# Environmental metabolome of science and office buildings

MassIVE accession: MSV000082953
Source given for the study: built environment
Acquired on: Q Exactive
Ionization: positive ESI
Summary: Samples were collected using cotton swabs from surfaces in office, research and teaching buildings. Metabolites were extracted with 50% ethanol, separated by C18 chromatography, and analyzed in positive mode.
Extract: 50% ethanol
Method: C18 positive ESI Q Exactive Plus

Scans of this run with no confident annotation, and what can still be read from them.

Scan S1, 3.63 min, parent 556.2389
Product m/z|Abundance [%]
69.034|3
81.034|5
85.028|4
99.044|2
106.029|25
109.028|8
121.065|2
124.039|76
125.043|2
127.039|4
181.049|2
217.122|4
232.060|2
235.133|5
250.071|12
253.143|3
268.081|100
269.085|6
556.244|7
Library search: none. Ranked ion formulas (unconfirmed): C26H38NO12+ (93% of fragment height). The first would be C26H34O12 as [M+NH4]+. If C26H38NO12+: fragment formulas: 268.081 C12H14NO6+, 250.071 C12H12NO5+, 235.133 C14H19O3+, 217.122 C14H17O2+, 127.039 C6H7O3+, 109.028 C6H5O2+, 81.034 C5H5O+.

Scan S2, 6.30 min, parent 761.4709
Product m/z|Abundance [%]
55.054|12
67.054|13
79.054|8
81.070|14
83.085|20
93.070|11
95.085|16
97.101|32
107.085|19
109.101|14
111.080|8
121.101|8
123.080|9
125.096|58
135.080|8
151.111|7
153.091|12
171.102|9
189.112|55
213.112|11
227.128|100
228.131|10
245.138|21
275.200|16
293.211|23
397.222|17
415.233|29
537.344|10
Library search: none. No formula scored well. Small ions: 171.102 C9H15O3+, 151.111 C10H15O+, 135.080 C9H11O+, 111.080 C7H11O+, 109.101 C8H13+, 107.085 C8H11+, 97.101 C7H13+, 95.085 C7H11+, 93.070 C7H9+, 83.085 C6H11+, 81.070 C6H9+, 79.054 C6H7+, 67.054 C5H7+, 55.054 C4H7+.

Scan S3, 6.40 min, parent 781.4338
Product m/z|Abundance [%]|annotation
55.055|5|C4H7+
67.054|7|C5H7+
81.070|9|C6H9+
83.085|7|C6H11+
93.070|8|C7H9+
95.085|9|C7H11+
97.101|15|C7H13+
107.085|11|C8H11+
109.065|5|C7H9O+
109.101|7|C8H13+
121.101|6|
123.081|5|
125.096|18|
133.101|5|C10H13+
149.096|5|C10H13O+
153.091|5|C9H13O2+
163.111|5|C11H15O+
184.074|6|C9H12O4+•
189.112|15|C9H17O4+
211.094|16|C9H16NaO4+
227.128|30|C12H19O4+
228.131|5|
245.136|5|C10H22NaO5+
367.209|14|C18H32NaO6+
437.213|8|C21H34NaO8+
593.326|10|
763.427|6|
781.432|100|C39H66NaO14+ (precursor)
C39H66NaO14+; most likely C39H66O14 as [M+Na]+. No structure assigned. This ion alone may not settle the call.

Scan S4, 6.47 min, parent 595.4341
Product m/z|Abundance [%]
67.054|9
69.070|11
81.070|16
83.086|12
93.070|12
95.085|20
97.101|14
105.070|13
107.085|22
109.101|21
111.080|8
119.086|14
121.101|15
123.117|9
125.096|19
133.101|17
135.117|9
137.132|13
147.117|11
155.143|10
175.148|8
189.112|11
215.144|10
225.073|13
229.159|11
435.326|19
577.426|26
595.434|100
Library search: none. Ranked ion formulas (unconfirmed): C38H59O5+ (95% of fragment height). If C38H59O5+: peaks explained: 577.426 C38H57O4+, 435.326 C30H43O2+, 229.159 C16H21O+, 215.144 C15H19O+, 189.112 C9H17O4+, 175.148 C13H19+, 155.143 C10H19O+, 147.117 C11H15+, 137.132 C10H17+, 135.117 C10H15+, 133.101 C10H13+, 123.117 C9H15+, 119.086 C9H11+, 111.080 C7H11O+, 109.101 C8H13+, 107.085 C8H11+, 105.070 C8H9+, 97.101 C7H13+, 95.085 C7H11+, 93.070 C7H9+, 83.086 C6H11+, 81.070 C6H9+, 69.070 C5H9+, 67.054 C5H7+.

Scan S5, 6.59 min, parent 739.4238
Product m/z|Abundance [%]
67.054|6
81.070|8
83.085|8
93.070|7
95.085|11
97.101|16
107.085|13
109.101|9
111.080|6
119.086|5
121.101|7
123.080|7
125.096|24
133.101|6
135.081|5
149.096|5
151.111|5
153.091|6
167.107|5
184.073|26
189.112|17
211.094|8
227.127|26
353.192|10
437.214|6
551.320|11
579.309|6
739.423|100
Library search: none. Ranked ion formulas (unconfirmed): C37H64NaO13+ (92% of fragment height). Small ions: 167.107 C10H15O2+, 153.091 C9H13O2+, 151.111 C10H15O+, 149.096 C10H13O+, 135.081 C9H11O+, 133.101 C10H13+, 119.086 C9H11+, 111.080 C7H11O+, 109.101 C8H13+, 107.085 C8H11+, 97.101 C7H13+, 95.085 C7H11+, 93.070 C7H9+, 83.085 C6H11+, 81.070 C6H9+, 67.054 C5H7+.

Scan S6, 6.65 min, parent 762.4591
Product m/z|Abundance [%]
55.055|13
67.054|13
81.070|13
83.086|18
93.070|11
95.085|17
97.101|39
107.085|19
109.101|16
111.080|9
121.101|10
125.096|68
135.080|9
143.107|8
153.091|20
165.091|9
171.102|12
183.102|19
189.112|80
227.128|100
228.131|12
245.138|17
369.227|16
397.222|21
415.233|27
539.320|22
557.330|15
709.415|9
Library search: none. No formula scored well. Small ions: 171.102 C9H15O3+, 165.091 C10H13O2+, 153.091 C9H13O2+, 143.107 C8H15O2+, 135.080 C9H11O+, 111.080 C7H11O+, 109.101 C8H13+, 107.085 C8H11+, 97.101 C7H13+, 95.085 C7H11+, 93.070 C7H9+, 83.086 C6H11+, 81.070 C6H9+, 67.054 C5H7+, 55.055 C4H7+.

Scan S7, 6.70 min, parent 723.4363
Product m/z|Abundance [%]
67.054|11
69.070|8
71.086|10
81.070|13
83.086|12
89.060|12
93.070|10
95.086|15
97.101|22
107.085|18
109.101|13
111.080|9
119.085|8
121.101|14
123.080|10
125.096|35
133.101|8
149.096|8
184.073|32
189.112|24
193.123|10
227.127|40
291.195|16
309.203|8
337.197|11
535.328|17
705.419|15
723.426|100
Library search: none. No formula scored well. Small ions: 149.096 C10H13O+, 133.101 C10H13+, 119.085 C9H11+, 111.080 C7H11O+, 109.101 C8H13+, 107.085 C8H11+, 97.101 C7H13+, 95.086 C7H11+, 93.070 C7H9+, 89.060 C4H9O2+, 83.086 C6H11+, 81.070 C6H9+, 71.086 C5H11+, 69.070 C5H9+, 67.054 C5H7+. Often a marker: 89.060 (polyethylene glycol unit); isomers are possible.

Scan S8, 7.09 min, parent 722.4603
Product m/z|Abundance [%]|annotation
60.081|2|
86.096|9|C5H12N+
89.060|2|
95.085|2|
97.101|2|
107.085|2|
109.101|2|
125.000|4|
125.096|3|
184.073|100|C5H15NO4P+
185.077|8|
189.112|3|
227.127|4|C12H19O4+
722.454|12|C36H69NO11P+ (precursor)
A weak lead: PC 28:2;O3, C36H68NO11P, [M+H]+.

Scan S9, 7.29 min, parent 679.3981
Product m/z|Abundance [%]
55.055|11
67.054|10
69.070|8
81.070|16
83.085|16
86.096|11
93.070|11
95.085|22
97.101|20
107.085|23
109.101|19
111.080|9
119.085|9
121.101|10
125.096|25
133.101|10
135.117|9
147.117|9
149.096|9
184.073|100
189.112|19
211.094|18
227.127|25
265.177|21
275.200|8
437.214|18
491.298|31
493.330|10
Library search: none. No formula scored well. Small ions: 149.096 C10H13O+, 147.117 C11H15+, 135.117 C10H15+, 133.101 C10H13+, 119.085 C9H11+, 111.080 C7H11O+, 109.101 C8H13+, 107.085 C8H11+, 97.101 C7H13+, 95.085 C7H11+, 93.070 C7H9+, 86.096 C5H12N+, 83.085 C6H11+, 81.070 C6H9+, 69.070 C5H9+, 67.054 C5H7+, 55.055 C4H7+.

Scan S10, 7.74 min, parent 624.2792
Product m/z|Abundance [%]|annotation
67.054|2|
69.070|3|
81.070|4|C6H9+
83.086|3|
93.070|2|
95.086|6|C7H11+
97.101|4|
105.033|23|C7H5O+
107.085|4|C8H11+
109.101|5|C8H13+
121.101|3|
123.117|2|
125.096|4|
133.101|2|
135.117|3|
137.132|3|
163.075|100|C10H11O2+
164.079|5|
189.112|3|
215.143|2|
221.116|3|
417.314|2|
435.325|5|
C34H42NO10+; most likely C34H38O10 as [M+NH4]+. No structure assigned. This ion alone may not settle the call.

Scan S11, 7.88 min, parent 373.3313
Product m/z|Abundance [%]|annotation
55.055|18|C4H7+
57.070|37|C4H9+
67.054|27|C5H7+
69.070|60|C5H9+
71.085|23|C5H11+
81.070|55|C6H9+
83.085|53|C6H11+
85.101|13|C6H13+
93.070|21|C7H9+
95.085|71|C7H11+
97.065|100|C6H9O+
97.101|47|C7H13+
98.068|38|
107.086|17|C8H11+
109.101|35|C8H13+
111.081|16|C7H11O+
111.117|16|C8H15+
115.075|21|C6H11O2+
119.085|23|C9H11+
121.101|26|
123.117|16|C9H15+
133.101|28|C10H13+
135.116|23|C10H15+
147.117|19|C11H15+
161.133|20|C12H17+
273.258|47|C20H33+
283.262|45|C18H35O2+ (C4H10O2 lost)
291.268|55|C20H35O+ (C2H10O3 lost)
Tentatively 11,14-dihydroxydocosanoic acid, CCCCCCCCC(O)CCC(O)CCCCCCCCCC(=O)O or a related isomer (C22H44O4, [M+H]+). Likely class: Fatty Acyls.

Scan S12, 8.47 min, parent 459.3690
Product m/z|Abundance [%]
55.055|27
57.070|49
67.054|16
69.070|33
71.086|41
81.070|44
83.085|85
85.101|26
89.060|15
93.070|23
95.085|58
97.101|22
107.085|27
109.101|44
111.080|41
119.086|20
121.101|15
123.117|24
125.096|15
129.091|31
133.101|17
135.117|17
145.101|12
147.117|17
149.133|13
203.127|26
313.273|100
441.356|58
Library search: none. Ranked ion formulas (unconfirmed): C26H51O6+ (100% of fragment height). The first would be C26H50O6 as [M+H]+. If C26H51O6+: fragment formulas: 441.356 C26H49O5+, 313.273 C19H37O3+, 203.127 C10H19O4+, 149.133 C11H17+, 147.117 C11H15+, 145.101 C11H13+, 135.117 C10H15+, 133.101 C10H13+, 129.091 C7H13O2+, 123.117 C9H15+, 119.086 C9H11+, 111.080 C7H11O+, 109.101 C8H13+, 107.085 C8H11+, 97.101 C7H13+, 95.085 C7H11+, 93.070 C7H9+, 85.101 C6H13+, 83.085 C6H11+, 81.070 C6H9+, 71.086 C5H11+, 69.070 C5H9+, 67.054 C5H7+, 57.070 C4H9+, 55.055 C4H7+.

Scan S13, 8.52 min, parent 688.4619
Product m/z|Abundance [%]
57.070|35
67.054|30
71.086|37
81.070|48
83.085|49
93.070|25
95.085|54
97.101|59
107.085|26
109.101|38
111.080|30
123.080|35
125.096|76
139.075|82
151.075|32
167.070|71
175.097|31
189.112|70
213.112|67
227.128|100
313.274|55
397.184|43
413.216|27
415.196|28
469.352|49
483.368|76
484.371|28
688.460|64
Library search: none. Ranked ion formulas (unconfirmed): C36H66NO11+ (96% of fragment height). If C36H66NO11+: fragments: 483.368 C28H51O6+, 469.352 C27H49O6+, 415.196 C20H31O9+, 413.216 C21H33O8+, 313.274 C19H37O3+, 227.128 C12H19O4+, 213.112 C11H17O4+, 189.112 C9H17O4+, 175.097 C8H15O4+, 167.070 C9H11O3+, 151.075 C9H11O2+, 139.075 C8H11O2+, 111.080 C7H11O+, 109.101 C8H13+, 107.085 C8H11+, 97.101 C7H13+, 95.085 C7H11+, 93.070 C7H9+, 83.085 C6H11+, 81.070 C6H9+, 71.086 C5H11+, 67.054 C5H7+, 57.070 C4H9+.

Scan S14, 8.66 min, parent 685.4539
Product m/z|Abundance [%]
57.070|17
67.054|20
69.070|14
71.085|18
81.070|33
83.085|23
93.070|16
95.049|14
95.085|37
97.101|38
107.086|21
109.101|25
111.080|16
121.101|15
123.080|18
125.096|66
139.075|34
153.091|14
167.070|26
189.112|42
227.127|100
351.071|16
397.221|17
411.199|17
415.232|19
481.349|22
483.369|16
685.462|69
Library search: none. Ranked ion formulas (unconfirmed): C36H66N2O8P+ (96% of fragment height). Small ions: 111.080 C7H11O+, 109.101 C8H13+, 107.086 C8H11+, 97.101 C7H13+, 95.085 C7H11+, 95.049 C6H7O+, 93.070 C7H9+, 83.085 C6H11+, 81.070 C6H9+, 71.085 C5H11+, 69.070 C5H9+, 67.054 C5H7+, 57.070 C4H9+.

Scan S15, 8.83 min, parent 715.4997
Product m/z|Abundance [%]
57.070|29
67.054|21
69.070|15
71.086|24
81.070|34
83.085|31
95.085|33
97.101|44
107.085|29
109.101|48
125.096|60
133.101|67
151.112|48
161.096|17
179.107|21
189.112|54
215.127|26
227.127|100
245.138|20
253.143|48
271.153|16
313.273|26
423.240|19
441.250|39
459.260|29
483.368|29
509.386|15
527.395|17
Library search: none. Ranked ion formulas (unconfirmed): C40H67N4O7+ (100% of fragment height); C38H72N2O8P+ (100% of fragment height). The first would be C40H66N4O7 as [M+H]+. If C40H67N4O7+: peaks explained: 459.260 C24H35N4O5+, 441.250 C24H33N4O4+, 313.273 C19H37O3+, 271.153 C14H23O5+, 253.143 C14H21O4+, 245.138 C12H21O5+, 227.127 C12H19O4+, 215.127 C11H19O4+, 189.112 C9H17O4+, 179.107 C11H15O2+, 161.096 C11H13O+, 151.112 C10H15O+, 133.101 C10H13+, 109.101 C8H13+, 107.085 C8H11+, 97.101 C7H13+, 95.085 C7H11+, 83.085 C6H11+, 81.070 C6H9+, 71.086 C5H11+, 69.070 C5H9+, 67.054 C5H7+, 57.070 C4H9+.
